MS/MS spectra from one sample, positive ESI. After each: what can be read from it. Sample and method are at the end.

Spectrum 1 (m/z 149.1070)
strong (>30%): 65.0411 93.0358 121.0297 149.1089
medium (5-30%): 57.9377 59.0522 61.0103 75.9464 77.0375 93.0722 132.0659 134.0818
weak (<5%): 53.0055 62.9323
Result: Fragments with one fitting formula: 134.0818 C5H12NO3+. No confident formula. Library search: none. It comes off at 2094 s.

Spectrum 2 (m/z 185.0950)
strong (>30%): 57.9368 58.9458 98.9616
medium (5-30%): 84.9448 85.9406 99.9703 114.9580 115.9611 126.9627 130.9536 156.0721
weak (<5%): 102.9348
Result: Reads as inorganic or metal-containing ion. It comes off at 2094 s.

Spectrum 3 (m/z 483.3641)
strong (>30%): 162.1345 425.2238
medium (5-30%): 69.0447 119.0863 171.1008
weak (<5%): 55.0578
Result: Fragments with one fitting formula: 119.0863 C9H11+, 69.0447 C3H5N2+. No confident formula. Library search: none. It comes off at 2096 s.

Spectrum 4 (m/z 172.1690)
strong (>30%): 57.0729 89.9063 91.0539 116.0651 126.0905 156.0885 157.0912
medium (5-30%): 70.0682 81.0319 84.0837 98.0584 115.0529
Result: Ion formula probably C10H22NO+. Much of the strong signal is not assigned to this ion. It comes off at 2097 s.

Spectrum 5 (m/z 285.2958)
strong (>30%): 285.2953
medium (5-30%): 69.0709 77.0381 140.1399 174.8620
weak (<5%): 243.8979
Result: Fragments with one fitting formula: 77.0381 C6H5+, 69.0709 C5H9+. No confident formula. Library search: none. It comes off at 2097 s.

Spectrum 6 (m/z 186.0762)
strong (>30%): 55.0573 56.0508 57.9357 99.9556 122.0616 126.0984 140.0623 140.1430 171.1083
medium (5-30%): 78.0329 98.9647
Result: Precursor loses CH2O2 + H2O to 122.0616. No confident formula. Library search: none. It comes off at 2098 s.

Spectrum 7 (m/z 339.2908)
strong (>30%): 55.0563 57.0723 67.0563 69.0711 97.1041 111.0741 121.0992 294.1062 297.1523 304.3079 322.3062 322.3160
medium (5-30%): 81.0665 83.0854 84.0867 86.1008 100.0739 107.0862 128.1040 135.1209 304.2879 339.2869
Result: Fragments with one fitting formula: 107.0862 C8H11+, 83.0854 C6H11+, 69.0711 C5H9+. No confident formula. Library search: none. It comes off at 2101 s.

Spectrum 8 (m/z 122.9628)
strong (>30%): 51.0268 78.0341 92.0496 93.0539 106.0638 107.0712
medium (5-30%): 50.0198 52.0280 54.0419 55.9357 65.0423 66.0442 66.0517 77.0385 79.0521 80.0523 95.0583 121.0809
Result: No confident formula. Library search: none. It comes off at 2102 s.

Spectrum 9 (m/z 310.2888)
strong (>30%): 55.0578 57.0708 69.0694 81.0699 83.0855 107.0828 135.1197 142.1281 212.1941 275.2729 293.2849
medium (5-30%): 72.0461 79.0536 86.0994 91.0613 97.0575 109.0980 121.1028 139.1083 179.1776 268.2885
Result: Fragments with one fitting formula: 83.0855 C6H11+, 81.0699 C6H9+, 69.0694 C5H9+, 57.0708 C4H9+. No confident formula. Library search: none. It comes off at 2103 s.

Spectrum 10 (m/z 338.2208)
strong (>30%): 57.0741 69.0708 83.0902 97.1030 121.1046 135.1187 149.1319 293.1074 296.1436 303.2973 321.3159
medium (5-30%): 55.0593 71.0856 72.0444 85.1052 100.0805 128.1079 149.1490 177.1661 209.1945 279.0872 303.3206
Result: Fragments with one fitting formula: 128.1079 C7H14NO+, 72.0444 C3H6NO+, 71.0856 C5H11+, 69.0708 C5H9+. No confident formula. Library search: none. It comes off at 2104 s.

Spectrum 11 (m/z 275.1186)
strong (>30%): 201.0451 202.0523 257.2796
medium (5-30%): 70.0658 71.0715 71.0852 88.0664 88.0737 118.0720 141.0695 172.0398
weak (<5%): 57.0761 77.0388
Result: Fragments with one fitting formula: 141.0695 C11H9+, 71.0852 C5H11+, 70.0658 C4H8N+. No confident formula. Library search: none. It comes off at 2110 s.

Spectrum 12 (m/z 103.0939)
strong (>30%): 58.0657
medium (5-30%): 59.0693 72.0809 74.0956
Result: No confident formula. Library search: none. It comes off at 2110 s.

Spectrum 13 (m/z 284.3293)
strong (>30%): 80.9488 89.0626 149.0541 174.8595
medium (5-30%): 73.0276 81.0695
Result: Fragments with one fitting formula: 81.0695 C6H9+, 73.0276 C3H5O2+. No confident formula. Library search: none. It comes off at 2116 s.

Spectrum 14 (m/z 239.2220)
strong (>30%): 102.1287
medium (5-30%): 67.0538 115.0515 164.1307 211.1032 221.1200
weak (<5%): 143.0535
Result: Fragments with one fitting formula: 102.1287 C6H16N+. Tentative formulas, best first: C13H27N4+ (57% of fragment height). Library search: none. It comes off at 2117 s.

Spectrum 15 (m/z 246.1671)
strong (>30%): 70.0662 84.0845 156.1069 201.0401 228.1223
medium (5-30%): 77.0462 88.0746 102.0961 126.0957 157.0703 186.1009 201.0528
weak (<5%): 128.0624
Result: Fragments with one fitting formula: 88.0746 C4H10NO+. No confident formula. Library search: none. It comes off at 2120 s.

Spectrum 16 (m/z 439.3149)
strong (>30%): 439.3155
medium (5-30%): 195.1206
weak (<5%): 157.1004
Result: Ion formula probably C27H44NaO3+. Another ion of the same compound would help confirm this. It comes off at 2121 s.

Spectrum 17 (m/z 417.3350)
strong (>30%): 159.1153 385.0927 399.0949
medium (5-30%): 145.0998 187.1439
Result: Ion formula probably C27H45O3+. It comes off at 2122 s.

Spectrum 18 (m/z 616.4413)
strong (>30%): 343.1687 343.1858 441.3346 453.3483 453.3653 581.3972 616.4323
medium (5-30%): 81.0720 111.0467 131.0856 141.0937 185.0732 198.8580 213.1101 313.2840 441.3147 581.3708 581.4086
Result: Precursor loses H2O + NH3 to 581.4086. Fragments with one fitting formula: 131.0856 C10H11+. No confident formula. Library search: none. It comes off at 2124 s.

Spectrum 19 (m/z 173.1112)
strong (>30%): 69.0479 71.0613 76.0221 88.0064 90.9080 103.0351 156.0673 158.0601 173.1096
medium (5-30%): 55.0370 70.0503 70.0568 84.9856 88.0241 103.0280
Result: Fragments with one fitting formula: 71.0613 C3H7N2+. Tentative formulas, best first: C8H17N2S+ (36% of fragment height). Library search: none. It comes off at 2135 s.

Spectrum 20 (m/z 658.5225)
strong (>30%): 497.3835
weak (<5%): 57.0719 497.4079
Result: Ion formula probably C37H72NO8+. It comes off at 2136 s.
Chance of each structure for C37H68O8 [M+NH4]+: CCCCC(CC)C(=O)OCC(COC(=O)C(CC)CCCC)(COC(=O)C(CC)CCCC)COC(=O)C(CC)CCCC: 30%; CC(C)CCCCC(=O)OCC(COC(=O)CCCCC(C)C)(COC(=O)CCCCC(C)C)COC(=O)CCCCC(C)C: 5%; [3-octanoyloxy-2,2-bis(octanoyloxymethyl)propyl] octanoate, CCCCCCCC(=O)OCC(COC(=O)CCCCCCC)(COC(=O)CCCCCCC)COC(=O)CCCCCCC: 4%; none of these: 61%
Assigned peaks: 497.3835: C29H53O6+

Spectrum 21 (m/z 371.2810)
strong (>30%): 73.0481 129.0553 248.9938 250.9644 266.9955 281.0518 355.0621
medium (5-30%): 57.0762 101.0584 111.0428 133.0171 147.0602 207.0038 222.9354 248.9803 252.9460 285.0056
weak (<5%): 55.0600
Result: Reads as siloxane background ion. It comes off at 2138 s.

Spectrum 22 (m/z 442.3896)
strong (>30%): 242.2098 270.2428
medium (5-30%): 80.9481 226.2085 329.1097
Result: Ion formula probably C26H52NO4+. It comes off at 2143 s.

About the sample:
Source given for the study: vinegar
Acquired on: Agilent 5977B,  TripleTOF5600
Material: commercial vinegar
Data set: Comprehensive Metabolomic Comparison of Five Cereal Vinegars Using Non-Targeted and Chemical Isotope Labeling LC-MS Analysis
